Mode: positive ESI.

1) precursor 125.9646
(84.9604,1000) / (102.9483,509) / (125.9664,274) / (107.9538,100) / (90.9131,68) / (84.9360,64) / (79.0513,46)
Likely inorganic or metal-containing ion. Retention time: 10.6 min.

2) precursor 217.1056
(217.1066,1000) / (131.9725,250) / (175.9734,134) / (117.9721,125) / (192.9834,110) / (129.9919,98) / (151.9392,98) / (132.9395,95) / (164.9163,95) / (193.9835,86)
No confident formula. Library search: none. Retention time: 10.7 min.

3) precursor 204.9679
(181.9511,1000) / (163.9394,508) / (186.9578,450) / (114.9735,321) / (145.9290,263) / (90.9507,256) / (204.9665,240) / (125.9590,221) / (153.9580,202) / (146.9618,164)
Likely inorganic or metal-containing ion. Retention time: 10.9 min.

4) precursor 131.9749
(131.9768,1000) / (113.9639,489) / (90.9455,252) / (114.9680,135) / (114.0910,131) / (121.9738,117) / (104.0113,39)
Likely inorganic or metal-containing ion. Retention time: 11.2 min.

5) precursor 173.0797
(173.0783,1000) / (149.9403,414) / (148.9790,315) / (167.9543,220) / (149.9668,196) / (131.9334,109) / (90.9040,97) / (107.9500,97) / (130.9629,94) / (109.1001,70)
Likely inorganic or metal-containing ion. This scan alone may not settle the call. Retention time: 11.3 min.

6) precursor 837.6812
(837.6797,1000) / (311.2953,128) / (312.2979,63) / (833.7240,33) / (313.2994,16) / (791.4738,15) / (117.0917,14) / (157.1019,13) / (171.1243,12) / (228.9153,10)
Fragments with one fitting formula: 157.1019 C12H13+. No confident formula. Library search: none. Retention time: 11.9 min.

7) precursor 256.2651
(256.2640,1000) C16H34NO+ (precursor) / (88.0762,95) C4H10NO+ / (228.2317,77) C14H30NO+ (loss of C2H4) / (130.1227,63) C7H16NO+ / (226.8916,63) / (139.1121,58) C9H15O+ / (239.1441,58) / (240.1064,49) / (116.1073,46) C6H14NO+ / (238.2525,40) C16H32N+ (loss of H2O)
Best ion formula, uncertain: C16H34NO+. Retention time: 12.0 min.
Possible structures for C16H33NO [M+H]+ (probability): N-nonylheptanamide, CCCCCCCCCNC(=O)CCCCCC 0.20; N-(7-methyloctyl)heptanamide, CCCCCCC(=O)NCCCCCCC(C)C 0.08; Palmitamide, CCCCCCCCCCCCCCCC(N)=O 0.03; not listed 0.69

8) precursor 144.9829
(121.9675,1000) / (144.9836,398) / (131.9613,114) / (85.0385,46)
Likely inorganic or metal-containing ion. Retention time: 12.2 min.

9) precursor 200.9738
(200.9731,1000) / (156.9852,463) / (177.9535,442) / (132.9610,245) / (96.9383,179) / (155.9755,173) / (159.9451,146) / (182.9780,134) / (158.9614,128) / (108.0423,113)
Likely inorganic or metal-containing ion. This scan alone may not settle the call. Retention time: 12.2 min.

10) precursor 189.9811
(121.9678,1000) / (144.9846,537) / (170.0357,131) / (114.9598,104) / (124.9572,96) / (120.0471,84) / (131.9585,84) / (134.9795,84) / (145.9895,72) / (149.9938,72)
Likely inorganic or metal-containing ion. Retention time: 12.6 min.

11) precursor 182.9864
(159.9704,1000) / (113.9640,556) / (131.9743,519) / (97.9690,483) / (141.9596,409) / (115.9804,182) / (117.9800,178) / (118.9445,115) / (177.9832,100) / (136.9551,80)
Likely inorganic or metal-containing ion. Retention time: 12.6 min.

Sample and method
Sample origin: Homo sapiens
MS platform: maXis
Study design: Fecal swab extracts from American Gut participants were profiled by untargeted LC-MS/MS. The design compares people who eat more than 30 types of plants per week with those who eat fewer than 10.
Material: feces (swab extract)
Extract: 90% ethanol-water
Study: AMG Veg 500 09222016
Accession: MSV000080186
